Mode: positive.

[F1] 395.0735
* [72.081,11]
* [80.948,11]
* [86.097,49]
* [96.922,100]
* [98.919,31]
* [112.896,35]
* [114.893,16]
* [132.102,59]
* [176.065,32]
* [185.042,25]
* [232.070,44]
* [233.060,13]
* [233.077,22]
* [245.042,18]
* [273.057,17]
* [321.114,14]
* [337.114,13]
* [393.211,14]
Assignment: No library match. Formula: undetermined. Small ions: 132.102 C6H14NO2+, 86.097 C5H12N+, 72.081 C4H10N+. Commonly read as 86.097 (leucine or isoleucine immonium), though other structures fit. Retention 82 s.

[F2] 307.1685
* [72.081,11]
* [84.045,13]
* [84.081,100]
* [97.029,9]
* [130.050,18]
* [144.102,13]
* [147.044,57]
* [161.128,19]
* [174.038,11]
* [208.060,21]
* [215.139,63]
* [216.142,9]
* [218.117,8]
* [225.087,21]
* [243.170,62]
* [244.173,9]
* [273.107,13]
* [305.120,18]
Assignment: Best ion formula, uncertain: C13H27N2O4S+. Retention 82 s.
Annotated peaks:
- 72.081 C4H10N+
- 84.045 C4H6NO+
- 84.081 C5H10N+
- 97.029 C5H5O2+
- 130.050 C5H8NO3+
- 144.102 C7H14NO2+
- 147.044 C9H7O2+
- 161.128 C7H17N2O2+
- 215.139 C10H19N2O3+
- 243.170 C12H23N2O3+

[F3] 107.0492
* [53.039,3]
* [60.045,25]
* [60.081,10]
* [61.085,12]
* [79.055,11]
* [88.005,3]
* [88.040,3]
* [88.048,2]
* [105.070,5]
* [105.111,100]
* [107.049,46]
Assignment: Best ion formula, uncertain: C7H7O+. Possibly formed in the source. Some main peaks are unassigned, so the spectrum may be mixed. Retention 82 s.

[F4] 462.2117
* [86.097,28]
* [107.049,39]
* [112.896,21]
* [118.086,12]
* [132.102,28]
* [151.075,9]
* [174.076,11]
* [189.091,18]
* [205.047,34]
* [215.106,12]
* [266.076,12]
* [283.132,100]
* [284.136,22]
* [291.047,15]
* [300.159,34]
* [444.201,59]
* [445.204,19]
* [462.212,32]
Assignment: Best ion formula, uncertain: C24H32NO8+. Retention 82 s.
Annotated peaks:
- 86.097 C5H12N+
- 107.049 C7H7O+
- 118.086 C5H12NO2+
- 132.102 C6H14NO2+
- 151.075 C9H11O2+
- 174.076 C7H12NO4+
- 189.091 C12H13O2+
- 215.106 C14H15O2+
- 283.132 C18H19O3+
- 300.159 C18H22NO3+
- 444.201 C24H30NO7+
- 462.212 precursor

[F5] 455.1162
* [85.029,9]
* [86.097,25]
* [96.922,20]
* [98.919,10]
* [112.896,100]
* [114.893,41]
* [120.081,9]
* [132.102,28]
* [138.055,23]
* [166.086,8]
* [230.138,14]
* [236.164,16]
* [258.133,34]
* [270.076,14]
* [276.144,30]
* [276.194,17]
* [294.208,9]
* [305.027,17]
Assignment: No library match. Formula: undetermined. Small ions: 138.055 C7H8NO2+, 132.102 C6H14NO2+, 120.081 C8H10N+, 86.097 C5H12N+, 85.029 C4H5O2+. Commonly read as 86.097 (leucine or isoleucine immonium), though other structures fit. Retention 83 s.

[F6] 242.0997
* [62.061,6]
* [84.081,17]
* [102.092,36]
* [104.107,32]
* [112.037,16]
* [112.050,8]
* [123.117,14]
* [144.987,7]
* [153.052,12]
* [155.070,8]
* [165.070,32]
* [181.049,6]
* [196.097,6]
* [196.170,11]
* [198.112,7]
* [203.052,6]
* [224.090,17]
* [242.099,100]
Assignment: Best ion formula, uncertain: C9H17NNaO5+. Retention 83 s.
Annotated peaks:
- 62.061 C2H8NO+
- 84.081 C5H10N+
- 102.092 C5H12NO+
- 104.107 C5H14NO+
- 112.037 C3H7NNaO2+
- 153.052 C6H10NaO3+
- 155.070 C8H11O3+
- 224.090 C9H15NNaO4+
- 242.099 precursor
Candidates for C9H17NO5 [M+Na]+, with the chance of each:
- pantothenic acid, CC(C)(CO)C(O)C(=O)NCCC(=O)O (25%)
- not listed (75%)

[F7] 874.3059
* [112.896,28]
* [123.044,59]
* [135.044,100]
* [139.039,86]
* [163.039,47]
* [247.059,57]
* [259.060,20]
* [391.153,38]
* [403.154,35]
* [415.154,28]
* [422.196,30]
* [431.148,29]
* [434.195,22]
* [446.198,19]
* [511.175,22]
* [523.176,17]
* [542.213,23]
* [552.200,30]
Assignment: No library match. Formula: undetermined. Small ions: 139.039 C7H7O3+, 123.044 C7H7O2+. Retention 83 s.

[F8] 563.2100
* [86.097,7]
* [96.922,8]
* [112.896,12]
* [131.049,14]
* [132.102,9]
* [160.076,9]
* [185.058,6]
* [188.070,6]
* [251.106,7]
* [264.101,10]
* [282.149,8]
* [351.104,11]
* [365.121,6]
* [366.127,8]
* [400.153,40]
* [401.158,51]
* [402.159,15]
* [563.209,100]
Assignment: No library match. Formula: undetermined. Neutral losses: C6H10O5 to 401.158. Small ions: 132.102 C6H14NO2+, 86.097 C5H12N+. Retention 84 s.

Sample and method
Organism: Nelumbo nucifera
MS platform: Q Exactive
Study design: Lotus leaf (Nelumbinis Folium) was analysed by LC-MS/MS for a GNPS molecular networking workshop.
Sample: material: leaf; method: Q Exactive
Study: Workshop molecular network
Keywords: Lotus leaf (Nelumbinis Folium), GNPS
